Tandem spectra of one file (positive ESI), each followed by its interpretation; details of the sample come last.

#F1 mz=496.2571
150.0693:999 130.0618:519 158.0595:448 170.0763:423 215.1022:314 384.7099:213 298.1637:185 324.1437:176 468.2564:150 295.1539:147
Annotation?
Mass differences fit CO to 468.2564. Retention time: 158 s.

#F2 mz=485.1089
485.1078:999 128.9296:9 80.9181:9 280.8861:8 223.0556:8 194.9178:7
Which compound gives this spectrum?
Best ion formula, uncertain: C22H22NaO11+. A better scan would help confirm this. Retention time: 386 s.

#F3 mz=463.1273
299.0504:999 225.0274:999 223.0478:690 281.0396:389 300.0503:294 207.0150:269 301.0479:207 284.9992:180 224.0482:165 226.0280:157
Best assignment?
Best ion formula, uncertain: C22H23O11+. This ion alone may not settle the call. Some main peaks are unassigned, so the spectrum may be mixed. Retention time: 386 s.

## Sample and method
Source given for the study: Rivulariaceae
MS platform: maXis
Method: C18 reversed phase LC-MS/MS, maXis Q-TOF, ESI
Project: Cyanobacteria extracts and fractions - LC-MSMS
